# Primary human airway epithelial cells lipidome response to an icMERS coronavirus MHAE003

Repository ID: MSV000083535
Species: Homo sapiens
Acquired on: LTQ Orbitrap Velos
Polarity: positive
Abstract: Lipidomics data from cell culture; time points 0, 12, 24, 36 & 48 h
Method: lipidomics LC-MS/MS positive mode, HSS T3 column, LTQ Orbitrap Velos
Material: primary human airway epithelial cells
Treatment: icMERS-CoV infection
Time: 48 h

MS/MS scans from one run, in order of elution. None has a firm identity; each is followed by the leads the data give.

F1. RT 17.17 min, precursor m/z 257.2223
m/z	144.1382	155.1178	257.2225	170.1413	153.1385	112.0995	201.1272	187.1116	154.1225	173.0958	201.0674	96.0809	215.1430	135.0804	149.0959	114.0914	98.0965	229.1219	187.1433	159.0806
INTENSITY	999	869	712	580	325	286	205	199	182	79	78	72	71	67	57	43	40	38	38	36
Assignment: By mass alone: 153.1385 C9H17N2+, 96.0809 C6H10N+. Candidate ion formulas, none certain: C14H29N2O2+ 0.15. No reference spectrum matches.

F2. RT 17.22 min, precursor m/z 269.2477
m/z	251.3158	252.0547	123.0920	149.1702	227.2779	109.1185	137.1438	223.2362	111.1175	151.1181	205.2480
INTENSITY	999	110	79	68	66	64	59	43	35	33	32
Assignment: Ion formula probably C17H33O2+. This scan alone may not settle the call. Some main peaks are unassigned, so the spectrum may be mixed.

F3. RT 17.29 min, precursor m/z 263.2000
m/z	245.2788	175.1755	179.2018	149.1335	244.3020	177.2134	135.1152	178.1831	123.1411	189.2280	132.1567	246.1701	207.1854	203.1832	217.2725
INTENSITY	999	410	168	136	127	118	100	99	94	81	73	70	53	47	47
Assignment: Ion formula probably C17H27O2+. This scan alone may not settle the call.

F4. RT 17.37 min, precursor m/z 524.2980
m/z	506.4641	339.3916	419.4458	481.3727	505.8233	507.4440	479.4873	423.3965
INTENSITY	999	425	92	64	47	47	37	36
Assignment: Ion formula C24H47NO9P+; adduct and structure open. This scan alone may not settle the call. Some main peaks are unassigned, so the spectrum may be mixed.

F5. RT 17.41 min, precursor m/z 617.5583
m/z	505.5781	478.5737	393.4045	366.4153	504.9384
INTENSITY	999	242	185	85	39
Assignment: Reads as inorganic or metal-containing ion. Estimated probability 0.80.

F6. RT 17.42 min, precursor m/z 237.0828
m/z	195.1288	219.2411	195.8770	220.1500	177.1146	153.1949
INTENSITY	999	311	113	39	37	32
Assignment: Reads as calcium adduct ion (CaC8H21O3S+). This scan alone may not settle the call. Estimated probability 0.91.

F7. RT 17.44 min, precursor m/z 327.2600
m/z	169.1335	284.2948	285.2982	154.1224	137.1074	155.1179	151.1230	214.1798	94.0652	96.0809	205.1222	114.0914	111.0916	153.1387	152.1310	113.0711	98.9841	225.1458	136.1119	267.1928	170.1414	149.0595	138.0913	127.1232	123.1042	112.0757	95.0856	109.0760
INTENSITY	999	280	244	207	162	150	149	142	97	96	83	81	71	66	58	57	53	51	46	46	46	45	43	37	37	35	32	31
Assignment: By mass alone: 153.1387 C9H17N2+, 151.1230 C9H15N2+, 137.1074 C8H13N2+, 113.0711 C5H9N2O+, 111.0916 C6H11N2+, 96.0809 C6H10N+, 94.0652 C6H8N+. No formula scored well. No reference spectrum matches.

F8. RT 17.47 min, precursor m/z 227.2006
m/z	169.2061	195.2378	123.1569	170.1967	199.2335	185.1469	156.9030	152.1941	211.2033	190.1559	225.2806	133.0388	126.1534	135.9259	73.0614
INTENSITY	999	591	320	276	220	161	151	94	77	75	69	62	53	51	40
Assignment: Ion formula probably C14H27O2+. This scan alone may not settle the call. Some main peaks are unassigned, so the spectrum may be mixed.

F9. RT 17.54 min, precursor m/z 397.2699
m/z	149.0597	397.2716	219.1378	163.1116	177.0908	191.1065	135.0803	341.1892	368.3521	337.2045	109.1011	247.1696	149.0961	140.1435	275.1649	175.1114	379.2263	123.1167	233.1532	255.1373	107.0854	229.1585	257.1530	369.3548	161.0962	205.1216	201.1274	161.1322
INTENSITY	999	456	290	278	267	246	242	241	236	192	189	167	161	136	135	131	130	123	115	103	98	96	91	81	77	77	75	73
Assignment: By mass alone: 161.1322 C12H17+, 140.1435 C9H18N+, 123.1167 C9H15+, 109.1011 C8H13+, 107.0854 C8H11+. No formula scored well. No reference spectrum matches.

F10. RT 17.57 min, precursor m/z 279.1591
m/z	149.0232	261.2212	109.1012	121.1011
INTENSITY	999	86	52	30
assignment	C8H5O3+	-	C8H13+	-
Assignment: C16H23O4+; most likely C16H22O4 as [M+H]+. No structure assigned. Class: Benzene and substituted derivatives. Estimated probability 0.94.
Structure candidates for C16H22O4 [M+H]+, most likely first: Dibutyl phthalate, CCCCOC(=O)c1ccccc1C(=O)OCCCC: 0.30 | Diisobutyl phthalate, CC(C)COC(=O)c1ccccc1C(=O)OCC(C)C: 0.07 | MEHP, CCCCC(CC)COC(=O)c1ccccc1C(=O)O: 0.05 | other: 0.58

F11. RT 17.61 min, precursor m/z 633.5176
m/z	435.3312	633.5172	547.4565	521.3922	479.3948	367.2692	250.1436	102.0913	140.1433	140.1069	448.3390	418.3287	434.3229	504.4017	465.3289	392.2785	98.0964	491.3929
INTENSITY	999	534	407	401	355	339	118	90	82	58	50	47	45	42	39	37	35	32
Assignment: Reads as inorganic or metal-containing ion. This scan alone may not settle the call. Estimated probability 0.78.

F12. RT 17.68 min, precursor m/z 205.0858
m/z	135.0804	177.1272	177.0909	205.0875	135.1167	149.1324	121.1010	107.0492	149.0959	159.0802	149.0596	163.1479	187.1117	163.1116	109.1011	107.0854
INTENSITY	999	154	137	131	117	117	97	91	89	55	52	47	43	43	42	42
assignment	C9H11O+ (loss of C3H2O2)	-	C11H13O2+ (loss of CO)	C12H13O3+ precursor	-	-	C9H13+ (loss of C3O3)	C7H7O+ (loss of C5H6O2)	C10H13O+ (loss of C2O2)	C11H11O+ (loss of CH2O2)	C9H9O2+ (loss of C3H4O)	-	-	-	-	C8H11+ (loss of C4H2O3)
Assignment: Ion formula probably C12H13O3+. Estimated probability 0.62.
Structure candidates for C12H14O4 [M+H-H2O]+, most likely first: 4-(4-ethoxyphenyl)-4-oxobutanoic acid, CCOc1ccc(C(=O)CCC(=O)O)cc1: 0.17 | other: 0.83

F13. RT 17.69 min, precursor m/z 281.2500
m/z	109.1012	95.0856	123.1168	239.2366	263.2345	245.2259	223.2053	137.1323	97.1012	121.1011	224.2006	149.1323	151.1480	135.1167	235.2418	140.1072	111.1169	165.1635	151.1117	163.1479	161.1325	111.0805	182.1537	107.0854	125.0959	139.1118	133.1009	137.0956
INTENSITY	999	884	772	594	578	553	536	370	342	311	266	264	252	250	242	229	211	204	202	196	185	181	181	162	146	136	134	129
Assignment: No formula scored well. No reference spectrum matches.

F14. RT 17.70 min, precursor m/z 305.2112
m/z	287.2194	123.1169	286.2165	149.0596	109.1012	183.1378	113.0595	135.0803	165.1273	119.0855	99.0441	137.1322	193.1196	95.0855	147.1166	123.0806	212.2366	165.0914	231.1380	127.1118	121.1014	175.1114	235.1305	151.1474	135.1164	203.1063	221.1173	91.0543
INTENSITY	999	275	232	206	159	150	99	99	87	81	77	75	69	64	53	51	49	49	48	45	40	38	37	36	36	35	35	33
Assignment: By mass alone: 147.1166 C11H15+, 137.1322 C10H17+, 123.1169 C9H15+, 119.0855 C9H11+, 109.1012 C8H13+, 95.0855 C7H11+. No formula scored well. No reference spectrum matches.

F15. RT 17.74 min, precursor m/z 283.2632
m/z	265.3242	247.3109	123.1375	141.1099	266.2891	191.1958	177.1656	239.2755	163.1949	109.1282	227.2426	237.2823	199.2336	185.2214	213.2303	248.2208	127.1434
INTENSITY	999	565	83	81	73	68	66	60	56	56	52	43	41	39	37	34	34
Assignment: Ion formula C18H35O2+; adduct and structure open. This scan alone may not settle the call. Some main peaks are unassigned, so the spectrum may be mixed.

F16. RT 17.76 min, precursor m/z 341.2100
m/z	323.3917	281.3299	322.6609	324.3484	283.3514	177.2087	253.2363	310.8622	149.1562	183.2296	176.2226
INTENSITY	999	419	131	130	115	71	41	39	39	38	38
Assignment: Ion formula probably C22H29O3+. This scan alone may not settle the call.

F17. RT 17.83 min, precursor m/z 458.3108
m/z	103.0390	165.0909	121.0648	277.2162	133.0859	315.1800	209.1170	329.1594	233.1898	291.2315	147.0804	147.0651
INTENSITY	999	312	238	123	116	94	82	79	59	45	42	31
assignment	C4H7O3+	C10H13O2+	C8H9O+	C18H29O2+	-	C16H27O6+	C12H17O3+	C16H25O7+	C16H25O+	C19H31O2+	C10H11O+	-
Assignment: C24H44NO7+; most likely C24H40O7 as [M+NH4]+. No structure assigned. Class: Benzene and substituted derivatives. Estimated probability 0.89.
Structure candidates for C24H40O7 [M+NH4]+, most likely first: CCCCCC(C)(C)c1ccc(OCCOCCOCCOCCOCC(=O)O)cc1: 0.20 | CC(C)(C)CC(C)(C)c1ccc(OCCOCCOCCOCCOCC(=O)O)cc1 (in silico): 0.16 | other: 0.64

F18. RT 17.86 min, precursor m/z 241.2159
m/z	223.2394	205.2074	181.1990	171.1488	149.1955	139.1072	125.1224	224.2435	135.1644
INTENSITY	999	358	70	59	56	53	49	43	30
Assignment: Ion formula C15H29O2+; adduct and structure open. This scan alone may not settle the call. Some main peaks are unassigned, so the spectrum may be mixed.

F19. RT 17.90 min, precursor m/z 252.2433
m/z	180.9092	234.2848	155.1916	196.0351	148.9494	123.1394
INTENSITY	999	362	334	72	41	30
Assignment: Ion formula C15H30N3+; adduct and structure open. This scan alone may not settle the call. Some main peaks are unassigned, so the spectrum may be mixed.
